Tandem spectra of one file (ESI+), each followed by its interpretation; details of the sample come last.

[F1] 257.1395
179.1068 999 C11H15O2+ (loss of C2H6O3)
207.1018 656 C12H15O3+ (loss of CH6O2)
225.1123 492 C12H17O4+ (loss of CH4O)
161.0963 454 C11H13O+ (loss of C2H8O4)
197.1175 383 C11H17O3+ (loss of C2H4O2)
111.0445 367 C6H7O2+
189.0912 304 C12H13O2+ (loss of CH8O3)
239.1281 282 C13H19O4+ (loss of H2O)
197.0964 277
255.1378 210
199.0756 191
165.0912 170 C10H13O2+ (loss of C3H8O3)
185.0963 164 C13H13O+ (loss of H8O4)
199.1120 160
C13H21O5+; most likely C13H20O5 as [M+H]+. No structure assigned. (p = 0.89). Elutes at 6.1 min.

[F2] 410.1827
410.1806 999 precursor
393.1538 744 C20H25O8+ (loss of NH3)
378.1544 736 C19H24NO7+ (loss of CH4O)
333.1324 688 C18H21O6+ (loss of C2H7NO2)
377.1216 683
349.1267 654
227.1066 608 C15H15O2+
317.1014 592 C17H17O6+ (loss of C3H11NO2)
375.1439 591 C20H23O7+ (loss of H2O + NH3)
285.1123 589 C17H17O4+
243.1019 567 C15H15O3+
287.1269 566 C17H19O4+
231.1019 562 C14H15O3+
271.0965 561
Tentative composition C20H28NO8+. (p = 0.84). Elutes at 6.0 min.

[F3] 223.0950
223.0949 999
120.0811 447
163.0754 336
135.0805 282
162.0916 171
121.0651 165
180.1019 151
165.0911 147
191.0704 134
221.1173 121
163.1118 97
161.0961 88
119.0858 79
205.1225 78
Small ions: 120.0811 C8H10N+, 119.0858 C9H11+. Elutes at 5.9 min.

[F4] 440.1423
103.0395 999 C4H7O3+
113.0237 563 C5H5O3+
163.0601 368 C6H11O5+
131.0341 211 C5H7O4+
243.0502 190 C10H11O7+
423.1652 102
363.1434 90
361.1267 83
407.1321 83
257.1173 81
345.1326 81
405.1548 80
373.1285 75
273.1123 72
C16H26NO13+; most likely C16H22O13 as [M+NH4]+. No structure assigned. (p = 0.85). Elutes at 5.9 min.

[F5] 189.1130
83.0861 999 C6H11+
111.0808 682 C7H11O+ (loss of C2H6O3)
189.1124 501 precursor
139.0754 419 C8H11O2+ (loss of CH6O2)
157.0860 242 C8H13O3+ (loss of CH4O)
187.1120 239
161.0961 227
55.0550 184 C4H7+
143.1068 155 C8H15O2+ (loss of CH2O2)
145.1013 144
131.0857 141
69.0706 134 C5H9+
143.0857 130
128.1436 130
Tentatively Azelaic acid, O=C(O)CCCCCCCC(=O)O or a related isomer (C9H16O4, [M+H]+). (p = 0.51). Elutes at 6.2 min.
Structure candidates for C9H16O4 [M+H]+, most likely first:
- Suberic acid monomethyl ester, COC(=O)CCCCCCC(=O)O, p=0.08
- Azelaic acid, O=C(O)CCCCCCCC(=O)O, p=0.04
- not listed, p=0.88

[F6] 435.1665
435.1646 999 precursor
417.1552 228 C22H25O8+ (loss of H2O)
357.1330 200 C20H21O6+ (loss of C2H6O3)
404.1347 181
325.1074 174 C19H17O5+
269.1175 172 C17H17O3+
243.1016 171 C15H15O3+
341.1385 162 C20H21O5+ (loss of C2H6O4)
229.0864 161 C14H13O3+
255.1013 160 C16H15O3+
271.0960 159 C16H15O4+
343.1161 155
297.1121 153 C18H17O4+
433.2361 152
Tentative composition C22H27O9+. (p = 0.87). Elutes at 5.9 min.

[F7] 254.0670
198.0399 999 C8H8NO5+ (loss of C3H4O)
254.0663 714 precursor
240.0505 440 C10H10NO6+ (loss of CH2)
193.0863 232
235.1331 218
195.1019 179
113.0602 168 C6H9O2+
227.1069 119
135.0806 117 C9H11O+
163.0755 116 C10H11O2+ (loss of CHNO4)
123.0808 115 C8H11O+
207.1382 115
225.0914 98
221.0812 94
C11H12NO6+; most likely C11H11NO6 as [M+H]+. No structure assigned. (p = 0.72). Elutes at 6.2 min.

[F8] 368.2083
368.2068 999 precursor
308.1857 776 C17H26NO4+ (loss of C2H4O2)
102.0554 177 C4H8NO2+
309.1889 142
95.0860 141 C7H11+
155.1068 79 C9H15O2+
94.0657 66 C6H8N+
337.1422 63
291.1227 57 C16H19O5+ (loss of C3H11NO)
248.1644 57 C15H22NO2+
201.0913 56 C13H13O2+
335.1119 52
245.1170 45
351.1426 44
C19H30NO6+; most likely C19H29NO6 as [M+H]+. No structure assigned. (p = 0.71). Elutes at 5.9 min.

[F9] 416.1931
381.1537 999 C19H25O8+ (loss of H2O + NH3)
201.0912 847 C13H13O2+
367.1385 827 C18H23O8+ (loss of CH7NO)
349.1278 823 C18H21O7+ (loss of CH9NO2)
259.0963 745
321.1320 739
357.1320 734
414.2627 726
231.1019 694
247.0971 687
267.1018 681 C17H15O3+
311.1273 667
159.0805 665 C11H11O+
241.0860 659
Tentative composition C19H30NO9+. (p = 0.57). Elutes at 5.8 min.

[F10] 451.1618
451.1581 999 precursor
449.1806 205
433.1493 202 C22H25O9+ (loss of H2O)
239.1065 184 C16H15O2+
285.1111 183
417.1553 182
373.1267 175
418.1508 164
269.1176 159 C17H17O3+
420.1656 159
257.1170 153 C16H17O3+
315.1220 153 C18H19O5+
401.1224 151 C21H21O8+ (loss of CH6O2)
273.1113 151 C16H17O4+
Tentative composition C22H27O10+. (p = 0.87). Elutes at 6.1 min.

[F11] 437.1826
437.1795 999 precursor
435.1670 848
419.1711 806 C22H27O8+ (loss of H2O)
343.1165 769 C19H19O6+ (loss of C3H10O3)
299.1275 664 C18H19O4+
255.1017 644 C16H15O3+
243.1015 636 C15H15O3+
271.0961 625 C16H15O4+
269.1173 610 C17H17O3+
421.1494 592 C21H25O9+ (loss of CH4)
404.1340 586
405.1625 584
341.1379 579 C20H21O5+ (loss of C2H8O4)
329.1377 577 C19H21O5+
Tentative composition C22H29O9+. (p = 0.78). Elutes at 5.9 min.

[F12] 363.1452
363.1443 999 precursor
303.1207 411
285.1118 385 C17H17O4+ (loss of C2H6O3)
243.1019 380 C15H15O3+
227.1070 369 C15H15O2+
215.1071 364 C14H15O2+
257.1174 322 C16H17O3+
229.0861 317 C14H13O3+
229.1227 307 C15H17O2+
213.0912 295 C14H13O2+
245.1174 291 C15H17O3+
332.1500 286
259.1328 285 C16H19O3+
201.0912 279 C13H13O2+
C19H23O7+; most likely C19H22O7 as [M+H]+. No structure assigned. (p = 0.93). Elutes at 5.9 min.

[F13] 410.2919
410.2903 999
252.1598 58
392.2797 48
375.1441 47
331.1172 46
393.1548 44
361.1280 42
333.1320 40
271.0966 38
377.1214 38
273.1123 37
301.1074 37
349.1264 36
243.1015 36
Tentative composition C23H40NO5+. Elutes at 5.9 min.

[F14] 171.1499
171.1493 999 precursor
89.0715 460 C3H9N2O+ (loss of C6H10)
72.0451 237 C3H6NO+ (loss of C6H13N)
83.0861 57 C6H11+ (loss of C3H8N2O)
143.0857 47
123.0807 29
156.0936 26
169.1014 24
152.1436 22
145.1013 21
128.9509 20
124.0840 19
Tentatively 3-Cyclohexyl-1,1-dimethylurea, CN(C)C(=O)NC1CCCCC1 or a related isomer (C9H18N2O, [M+H]+). A better scan would help confirm this. (p = 0.51). Elutes at 5.8 min.
Structure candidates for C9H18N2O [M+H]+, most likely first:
- 3-Cyclohexyl-1,1-dimethylurea, CN(C)C(=O)NC1CCCCC1, p=0.34
- not listed, p=0.66

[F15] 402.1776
229.1550 999
86.0970 789 C5H12N+
211.1442 733
400.2487 550
146.1177 516 C7H16NO2+
257.1499 482
239.1394 480
367.1384 463 C18H23O8+ (loss of H2O + NH3)
297.1131 422
201.0914 407 C13H13O2+
335.1121 392 C17H19O7+ (loss of CH9NO2)
239.1061 388 C16H15O2+
259.2016 385
229.0862 372
Tentative composition C18H28NO9+. Another ion of the same compound would help confirm this. (p = 0.88). Elutes at 6.0 min.

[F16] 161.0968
161.0961 999 precursor
159.0806 216
159.1169 209
105.0703 197 C8H9+ (loss of C3H4O)
133.1013 190 C10H13+ (loss of CO)
133.0649 140 C9H9O+ (loss of C2H4)
119.0858 123 C9H11+ (loss of C2H2O)
131.0857 108 C10H11+ (loss of CH2O)
91.0547 98 C7H7+ (loss of C4H6O)
117.0702 98 C9H9+ (loss of C2H4O)
143.0857 97 C11H11+ (loss of H2O)
135.0806 65 C9H11O+ (loss of C2H2)
107.0859 33 C8H11+ (loss of C3H2O)
79.0548 32 C6H7+ (loss of C5H6O)
Ion formula C11H13O+; adduct and structure open. (p = 1.00). Elutes at 6.0 min.

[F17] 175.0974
111.0444 999 C6H7O2+ (loss of C2H8O2)
115.0757 751 C6H11O2+ (piece *CCCCC(=O)OC)
143.0704 597 C7H11O3+ (loss of CH4O)
173.0964 139
55.0550 108 C4H7+
83.0497 108 C5H7O+ (loss of C3H8O3)
147.0806 92
161.0810 89 C7H13O4+ (loss of CH2)
97.0653 89 C6H9O+ (loss of C2H6O3)
129.0549 82 C6H9O3+ (loss of C2H6O)
73.0655 74 C4H9O+
112.0478 63
119.0858 61
173.1327 59
Likely Dimethyl adipate, COC(=O)CCCCC(=O)OC (C8H14O4, [M+H]+). (p = 0.74). Elutes at 6.1 min.
Structure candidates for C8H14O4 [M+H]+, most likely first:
- Dimethyl adipate, COC(=O)CCCCC(=O)OC, p=0.74
- not listed, p=0.26

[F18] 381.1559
381.1512 999 precursor
303.1226 595 C17H19O5+ (loss of C2H6O3)
348.1436 575
363.1417 555
243.1015 525 C15H15O3+
215.1072 516 C14H15O2+
201.0911 464 C13H13O2+
349.1289 425 C18H21O7+ (loss of CH4O)
347.1481 409
217.0860 405 C13H13O3+
285.1126 402 C17H17O4+ (loss of C2H8O4)
275.1275 395 C16H19O4+
350.1238 394
365.1583 392
C19H25O8+; most likely C19H24O8 as [M+H]+. No structure assigned. (p = 0.90). Elutes at 6.0 min.

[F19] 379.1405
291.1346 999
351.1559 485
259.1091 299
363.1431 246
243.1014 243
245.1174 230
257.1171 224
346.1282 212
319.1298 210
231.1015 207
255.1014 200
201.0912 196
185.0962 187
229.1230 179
Tentative composition C19H23O8+. Elutes at 5.9 min.

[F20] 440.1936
391.1391 999 C20H23O8+ (loss of CH7NO)
405.1542 932 C21H25O8+ (loss of H2O + NH3)
285.1131 879
407.1347 879
345.1340 853 C19H21O6+ (loss of C2H9NO3)
317.1376 797 C18H21O5+
361.1287 797 C19H21O7+ (loss of C2H9NO2)
347.1117 774 C18H19O7+ (loss of C3H11NO2)
257.1172 771 C16H17O3+
373.1283 769 C20H21O7+ (loss of CH9NO2)
301.1068 728
423.1655 727 C21H27O9+ (loss of NH3)
315.1219 702 C18H19O5+
271.0962 678
Tentative composition C21H30NO9+. (p = 0.79). Elutes at 6.1 min.

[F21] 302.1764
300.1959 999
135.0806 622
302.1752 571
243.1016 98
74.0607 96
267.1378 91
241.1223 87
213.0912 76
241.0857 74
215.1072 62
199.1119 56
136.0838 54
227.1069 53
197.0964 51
C18H24NO3+; most likely C18H20O3 as [M+NH4]+. No structure assigned. Elutes at 5.9 min.

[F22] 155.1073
95.0861 999 C7H11+ (loss of C2H4O2)
97.0653 946 C6H9O+ (loss of C3H6O)
113.9640 851
113.0965 637 C7H13O+ (loss of C2H2O)
72.9378 266
153.0703 247
155.1066 243 precursor
95.0497 237 C6H7O+ (loss of C3H8O)
81.0705 231 C6H9+ (loss of C3H6O2)
109.1016 180 C8H13+ (loss of CH2O2)
67.0549 179 C5H7+ (loss of C4H8O2)
93.0705 168 C7H9+ (loss of C2H6O2)
153.0912 167
153.0549 160
C9H15O2+; most likely C9H14O2 as [M+H]+. No structure assigned. (p = 0.80). Elutes at 6.1 min.
Structure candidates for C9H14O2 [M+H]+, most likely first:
- non-7-ene-2,4-dione, CC=CCCC(=O)CC(C)=O, p=0.19
- 4-methyloct-3-ene-2,7-dione, CC(=O)C=C(C)CCC(C)=O, p=0.11
- 3-ethylideneheptane-2,6-dione, CC=C(CCC(C)=O)C(C)=O, p=0.08
- not listed, p=0.62

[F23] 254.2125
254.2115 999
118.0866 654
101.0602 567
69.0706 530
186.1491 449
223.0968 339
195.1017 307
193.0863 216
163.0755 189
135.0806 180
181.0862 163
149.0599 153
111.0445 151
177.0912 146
Tentative composition C15H28NO2+. Elutes at 6.0 min.

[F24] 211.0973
149.0599 999 C9H9O2+ (loss of C2H6O2)
105.0339 408 C7H5O+
151.0755 165 C9H11O2+ (loss of C2H4O2)
170.1541 86
150.0633 84
211.0968 75 precursor
209.0962 73
154.0500 60
196.0606 60
169.0861 52 C9H13O3+ (loss of C2H2O)
179.0705 50 C10H11O3+ (loss of CH4O)
209.1327 49
123.0807 49 C8H11O+ (loss of C3H4O3)
183.0807 47
C11H15O4+; most likely C11H14O4 as [M+H]+. No structure assigned. (p = 0.72). Elutes at 5.9 min.
Structure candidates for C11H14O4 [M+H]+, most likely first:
- 2-(2-Hydroxyethoxy)ethyl benzoate, O=C(OCCOCCO)c1ccccc1, p=0.10
- not listed, p=0.90

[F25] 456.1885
361.1278 999 C19H21O7+ (loss of C2H9NO3)
407.1336 981 C20H23O9+ (loss of CH7NO)
421.1499 981 C21H25O9+ (loss of H2O + NH3)
315.1230 892 C18H19O5+
405.1552 861
379.1402 749 C19H23O8+ (loss of C2H7NO2)
243.1025 726 C15H15O3+
423.1664 711
299.1284 708 C18H19O4+
285.1128 693
391.1411 685 C20H23O8+ (loss of CH7NO2)
255.1020 678
271.0974 675
317.1389 664 C18H21O5+
Tentative composition C21H30NO10+. (p = 0.69). Elutes at 6.1 min.

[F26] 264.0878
160.0759 999 C10H10NO+
232.0605 687 C12H10NO4+ (loss of CH4O)
204.0656 595 C11H10NO3+ (loss of C2H4O2)
205.0864 584 C12H13O3+ (loss of CHNO2)
203.1069 582
201.0185 581
203.0707 517 C12H11O3+ (loss of CH3NO2)
190.0501 487 C10H8NO3+ (loss of C3H6O2)
177.0913 449 C11H13O2+ (loss of C2HNO3)
189.0913 377 C12H13O2+ (loss of CHNO3)
159.0807 347 C11H11O+
175.0757 329 C11H11O2+ (loss of C2H3NO3)
262.1802 303
205.1225 301
Tentative composition C13H14NO5+. (p = 0.83). Elutes at 6.1 min.

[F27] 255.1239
223.0966 999 C12H15O4+ (loss of CH4O)
149.0598 797 C9H9O2+
181.0861 441 C10H13O3+ (loss of C3H6O2)
195.1015 387 C11H15O3+ (loss of C2H4O2)
163.0754 264 C10H11O2+ (loss of C3H8O3)
179.1069 228 C11H15O2+ (loss of C2H4O3)
197.0962 225
227.1069 224
191.0703 192 C11H11O3+ (loss of C2H8O2)
195.1167 190
135.0805 181 C9H11O+
211.1119 180
255.1225 180 precursor
121.0651 177 C8H9O+
Tentative composition C13H19O5+. This spectrum alone may not be enough to confirm it. (p = 0.63). Elutes at 6.0 min.

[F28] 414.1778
379.1377 999 C19H23O8+ (loss of H2O + NH3)
365.1220 754 C18H21O8+ (loss of CH7NO)
319.1172 714 C17H19O6+ (loss of C2H9NO3)
229.0864 652
289.1068 604 C16H17O5+
379.1758 596
275.1287 579 C16H19O4+
217.0862 572 C13H13O3+
382.1493 572 C18H24NO8+ (loss of CH4O)
231.1018 571 C14H15O3+
347.1122 548 C18H19O7+ (loss of CH9NO2)
247.0964 540 C14H15O4+
397.1472 536
189.0912 529 C12H13O2+
Tentative composition C19H28NO9+. (p = 0.57). Elutes at 6.0 min.

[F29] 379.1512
379.1526 999 precursor
291.1348 350 C15H19N2O4+ (loss of C3H4O3)
351.1555 206 C17H23N2O6+ (loss of CO)
259.1094 105 C14H15N2O3+
243.1014 96 C15H15O3+
227.1067 95 C15H15O2+
241.0860 89 C15H13O3+
361.1632 89
377.1607 87
347.1133 85
231.1020 83 C14H15O3+
255.1015 82 C16H15O3+
213.0912 81 C14H13O2+
229.1225 79 C15H17O2+
Tentative composition C18H23N2O7+. This spectrum alone may not be enough to confirm it. (p = 0.52). Elutes at 5.9 min.

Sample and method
Listed for the study as a whole: Synechococcus, environmental samples
MS platform: Q Exactive HF-X
Study design: Interlaboratory comparison of LC-MS analysis of marine dissolved organic matter and algal extracts. Runs are replicate injections of DOM samples and blanks from one lab in positive mode.
Preparation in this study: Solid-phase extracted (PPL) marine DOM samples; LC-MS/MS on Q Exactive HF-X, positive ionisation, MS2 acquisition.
Method: positive mode, MS2, Q Exactive HF-X
Data set: DOM Interlab-LCMS 2021 - lab 18
Tags: DOM, Interlab LCMS
